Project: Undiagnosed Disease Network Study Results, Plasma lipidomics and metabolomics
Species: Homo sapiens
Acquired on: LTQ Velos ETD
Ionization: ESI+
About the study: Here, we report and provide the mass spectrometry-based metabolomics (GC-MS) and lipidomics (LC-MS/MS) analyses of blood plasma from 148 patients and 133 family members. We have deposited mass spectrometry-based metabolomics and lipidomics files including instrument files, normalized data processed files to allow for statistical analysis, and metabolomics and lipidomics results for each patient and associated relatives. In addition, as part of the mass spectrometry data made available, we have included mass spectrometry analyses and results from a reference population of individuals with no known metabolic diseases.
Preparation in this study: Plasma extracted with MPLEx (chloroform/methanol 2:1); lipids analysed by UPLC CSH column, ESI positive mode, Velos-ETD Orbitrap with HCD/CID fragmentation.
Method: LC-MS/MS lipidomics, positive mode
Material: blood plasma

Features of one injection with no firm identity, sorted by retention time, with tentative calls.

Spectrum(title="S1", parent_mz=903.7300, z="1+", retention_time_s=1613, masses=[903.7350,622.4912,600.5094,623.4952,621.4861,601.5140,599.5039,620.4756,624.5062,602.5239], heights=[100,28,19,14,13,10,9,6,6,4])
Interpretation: Unknown.

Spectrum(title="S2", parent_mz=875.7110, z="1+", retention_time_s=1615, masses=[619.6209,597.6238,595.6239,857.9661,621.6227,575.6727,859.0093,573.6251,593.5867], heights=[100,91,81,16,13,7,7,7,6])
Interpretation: Composition C55H96NaO6+; not identified further. A better scan would help confirm this.

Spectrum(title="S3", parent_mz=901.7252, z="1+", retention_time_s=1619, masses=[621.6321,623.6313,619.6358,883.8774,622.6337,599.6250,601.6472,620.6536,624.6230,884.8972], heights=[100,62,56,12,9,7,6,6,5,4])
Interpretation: Composition C57H98NaO6+; not identified further. A better scan would help confirm this.

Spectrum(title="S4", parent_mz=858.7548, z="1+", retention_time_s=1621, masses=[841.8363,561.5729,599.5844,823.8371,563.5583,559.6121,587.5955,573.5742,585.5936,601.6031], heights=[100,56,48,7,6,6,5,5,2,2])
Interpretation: Composition C54H100NO6+; not identified further. A better scan would help confirm this.

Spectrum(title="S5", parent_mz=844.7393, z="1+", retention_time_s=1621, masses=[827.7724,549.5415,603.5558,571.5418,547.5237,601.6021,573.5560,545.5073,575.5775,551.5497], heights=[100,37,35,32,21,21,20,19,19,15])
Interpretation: Best ion formula, uncertain: C53H98NO6+.

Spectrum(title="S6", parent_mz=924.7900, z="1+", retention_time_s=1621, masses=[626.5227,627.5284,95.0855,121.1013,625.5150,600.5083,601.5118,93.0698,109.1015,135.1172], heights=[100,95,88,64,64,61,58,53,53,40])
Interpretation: Composition C59H104NO6+; not identified further. The selected precursor is its M+2 isotope peak. (p = 0.94)

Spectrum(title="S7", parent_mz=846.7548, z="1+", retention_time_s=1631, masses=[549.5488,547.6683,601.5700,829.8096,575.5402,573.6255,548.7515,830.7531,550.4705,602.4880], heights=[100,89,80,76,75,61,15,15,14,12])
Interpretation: Best ion formula, uncertain: C53H100NO6+.

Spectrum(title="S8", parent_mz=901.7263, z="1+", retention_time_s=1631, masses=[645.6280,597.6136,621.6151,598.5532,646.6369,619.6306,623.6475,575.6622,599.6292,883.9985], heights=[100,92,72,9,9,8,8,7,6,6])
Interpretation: Composition C57H98NaO6+; not identified further. A better scan would help confirm this.

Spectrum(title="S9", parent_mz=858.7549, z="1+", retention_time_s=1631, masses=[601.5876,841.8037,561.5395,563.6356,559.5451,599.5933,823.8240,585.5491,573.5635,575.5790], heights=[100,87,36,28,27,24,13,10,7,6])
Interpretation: Best ion formula, uncertain: C54H100NO6+.

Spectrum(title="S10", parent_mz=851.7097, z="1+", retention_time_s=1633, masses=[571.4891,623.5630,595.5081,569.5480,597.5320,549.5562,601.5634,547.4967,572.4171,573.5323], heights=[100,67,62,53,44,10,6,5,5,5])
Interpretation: Composition C53H96NaO6+; not identified further. A better scan would help confirm this.

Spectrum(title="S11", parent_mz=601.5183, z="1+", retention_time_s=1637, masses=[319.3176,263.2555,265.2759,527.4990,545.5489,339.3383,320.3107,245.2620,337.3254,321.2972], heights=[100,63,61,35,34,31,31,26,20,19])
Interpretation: Best ion formula, uncertain: C39H69O4+. A better scan would help confirm this.

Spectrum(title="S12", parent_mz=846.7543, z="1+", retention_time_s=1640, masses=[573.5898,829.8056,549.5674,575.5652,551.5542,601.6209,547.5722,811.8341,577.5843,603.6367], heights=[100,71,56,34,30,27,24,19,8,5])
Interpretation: Best ion formula, uncertain: C53H100NO6+.

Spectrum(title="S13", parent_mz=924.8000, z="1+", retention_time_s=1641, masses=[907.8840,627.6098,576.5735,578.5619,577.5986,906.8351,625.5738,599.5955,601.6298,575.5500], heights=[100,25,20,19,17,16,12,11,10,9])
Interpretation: Best ion formula, uncertain: C59H106NO6+. Some main peaks are unassigned, so the spectrum may be mixed.

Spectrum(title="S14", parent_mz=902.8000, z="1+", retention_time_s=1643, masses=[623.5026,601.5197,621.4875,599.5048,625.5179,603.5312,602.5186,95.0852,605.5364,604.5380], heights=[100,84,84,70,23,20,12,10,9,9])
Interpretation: Fragments with one fitting formula: 95.0852 C7H11+.

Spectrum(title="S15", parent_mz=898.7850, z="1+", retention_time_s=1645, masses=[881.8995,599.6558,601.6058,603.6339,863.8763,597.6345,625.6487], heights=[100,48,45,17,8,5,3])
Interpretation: Composition C57H104NO6+; not identified further. A better scan would help confirm this.

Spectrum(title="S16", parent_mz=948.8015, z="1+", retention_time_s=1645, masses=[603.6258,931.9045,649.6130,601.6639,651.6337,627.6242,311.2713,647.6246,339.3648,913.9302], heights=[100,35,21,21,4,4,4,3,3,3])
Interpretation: Best ion formula, uncertain: C61H106NO6+. A better scan would help confirm this.

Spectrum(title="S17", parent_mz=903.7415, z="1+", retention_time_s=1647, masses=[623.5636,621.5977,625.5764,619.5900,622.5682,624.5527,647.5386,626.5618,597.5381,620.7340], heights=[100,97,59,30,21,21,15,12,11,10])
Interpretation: Likely formula C57H100O6 ([M+Na]+, ion C57H100NaO6+). Likely class: Glycerolipids. A better scan would help confirm this. (p = 0.92).
Peak assignments: 623.5636 C39H75O5+ | 625.5764 C39H77O5+

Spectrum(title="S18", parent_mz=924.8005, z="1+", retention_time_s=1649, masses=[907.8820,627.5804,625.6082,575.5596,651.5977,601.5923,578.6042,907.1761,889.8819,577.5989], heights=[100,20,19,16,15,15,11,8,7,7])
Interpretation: Best ion formula, uncertain: C59H106NO6+. Some main peaks are unassigned, so the spectrum may be mixed.

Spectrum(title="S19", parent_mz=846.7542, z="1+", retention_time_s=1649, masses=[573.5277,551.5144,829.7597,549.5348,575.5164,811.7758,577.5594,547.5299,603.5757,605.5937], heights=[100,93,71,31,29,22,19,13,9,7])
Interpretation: Best ion formula, uncertain: C53H100NO6+.

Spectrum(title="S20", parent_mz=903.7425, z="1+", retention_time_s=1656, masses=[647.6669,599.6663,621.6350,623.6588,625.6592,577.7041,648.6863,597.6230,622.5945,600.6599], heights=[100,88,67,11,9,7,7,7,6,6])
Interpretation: Composition C57H100NaO6+; not identified further. A better scan would help confirm this.

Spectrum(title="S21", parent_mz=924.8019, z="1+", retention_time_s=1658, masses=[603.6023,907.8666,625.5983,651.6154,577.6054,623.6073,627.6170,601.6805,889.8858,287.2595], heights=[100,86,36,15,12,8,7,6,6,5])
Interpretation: Composition C59H106NO6+; not identified further. A better scan would help confirm this.

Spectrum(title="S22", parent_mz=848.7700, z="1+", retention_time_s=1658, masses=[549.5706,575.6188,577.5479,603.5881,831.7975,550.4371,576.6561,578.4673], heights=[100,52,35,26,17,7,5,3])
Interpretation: Composition C53H102NO6+; not identified further. A better scan would help confirm this.

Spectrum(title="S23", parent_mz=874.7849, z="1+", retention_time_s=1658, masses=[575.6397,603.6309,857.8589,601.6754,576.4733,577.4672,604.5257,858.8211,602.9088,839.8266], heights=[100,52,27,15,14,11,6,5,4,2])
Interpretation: Best ion formula, uncertain: C55H104NO6+. A better scan would help confirm this. (p = 0.80)

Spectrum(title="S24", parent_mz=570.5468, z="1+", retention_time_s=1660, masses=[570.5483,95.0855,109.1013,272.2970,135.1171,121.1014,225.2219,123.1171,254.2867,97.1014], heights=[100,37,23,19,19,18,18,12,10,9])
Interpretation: Best ion formula, uncertain: C35H72NO4+. A better scan would help confirm this. (p = 0.64).
Peak assignments: 95.0855 C7H11+ | 97.1014 C7H13+ | 109.1013 C8H13+ | 121.1014 C9H13+ | 123.1171 C9H15+ | 135.1171 C10H15+ | 225.2219 C15H29O+ | 570.5483 C35H72NO4+ (precursor)

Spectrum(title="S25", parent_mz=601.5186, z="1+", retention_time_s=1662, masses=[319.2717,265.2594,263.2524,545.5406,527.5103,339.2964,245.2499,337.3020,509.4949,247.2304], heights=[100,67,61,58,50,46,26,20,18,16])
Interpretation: Best ion formula, uncertain: C39H69O4+. Some main peaks are unassigned, so the spectrum may be mixed.

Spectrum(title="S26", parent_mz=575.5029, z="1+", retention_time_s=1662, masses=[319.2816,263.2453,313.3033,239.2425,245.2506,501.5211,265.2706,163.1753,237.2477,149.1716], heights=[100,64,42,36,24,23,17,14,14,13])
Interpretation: Composition C37H67O4+; not identified further. A better scan would help confirm this.

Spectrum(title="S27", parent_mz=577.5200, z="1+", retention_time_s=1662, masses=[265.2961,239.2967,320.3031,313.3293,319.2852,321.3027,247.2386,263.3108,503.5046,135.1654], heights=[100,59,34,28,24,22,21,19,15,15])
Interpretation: Composition C37H69O4+; not identified further. A better scan would help confirm this.

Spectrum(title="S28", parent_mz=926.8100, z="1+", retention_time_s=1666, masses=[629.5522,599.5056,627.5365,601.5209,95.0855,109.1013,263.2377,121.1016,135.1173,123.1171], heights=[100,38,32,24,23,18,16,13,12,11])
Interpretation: Best ion formula, uncertain: C59H106NO6+.

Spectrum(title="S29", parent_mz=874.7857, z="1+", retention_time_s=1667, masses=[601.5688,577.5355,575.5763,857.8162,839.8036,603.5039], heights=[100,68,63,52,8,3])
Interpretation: Best ion formula, uncertain: C55H104NO6+. A better scan would help confirm this.

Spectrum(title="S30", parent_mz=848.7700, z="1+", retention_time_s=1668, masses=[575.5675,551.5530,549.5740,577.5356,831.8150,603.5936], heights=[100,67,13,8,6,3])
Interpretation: Composition C53H102NO6+; not identified further. A better scan would help confirm this.

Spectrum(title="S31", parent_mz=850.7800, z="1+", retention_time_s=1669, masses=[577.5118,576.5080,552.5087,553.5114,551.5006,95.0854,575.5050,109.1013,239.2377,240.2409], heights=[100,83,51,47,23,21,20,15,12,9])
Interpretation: Best ion formula, uncertain: C53H102NO6+. The selected precursor is its M+2 isotope peak.

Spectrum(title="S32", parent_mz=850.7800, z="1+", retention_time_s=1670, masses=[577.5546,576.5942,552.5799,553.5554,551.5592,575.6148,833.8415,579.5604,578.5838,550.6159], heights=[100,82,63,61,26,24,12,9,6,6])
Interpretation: Best ion formula, uncertain: C53H102NO6+.

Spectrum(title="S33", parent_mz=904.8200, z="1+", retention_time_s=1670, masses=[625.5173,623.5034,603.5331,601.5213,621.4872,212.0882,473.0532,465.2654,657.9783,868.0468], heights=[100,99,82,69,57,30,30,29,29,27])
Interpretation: Best ion formula, uncertain: C57H108NO6+. The selected precursor is its M+2 isotope peak.

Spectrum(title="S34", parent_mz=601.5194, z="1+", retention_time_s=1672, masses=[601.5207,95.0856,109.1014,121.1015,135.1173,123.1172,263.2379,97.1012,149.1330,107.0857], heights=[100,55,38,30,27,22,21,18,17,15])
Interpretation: Best ion formula, uncertain: C39H69O4+. (p = 0.85).
Peak assignments: 95.0856 C7H11+ | 97.1012 C7H13+ | 107.0857 C8H11+ | 109.1014 C8H13+ | 121.1015 C9H13+ | 123.1172 C9H15+ | 135.1173 C10H15+ | 149.1330 C11H17+ | 263.2379 C18H31O+ | 601.5207 C39H69O4+ (precursor)
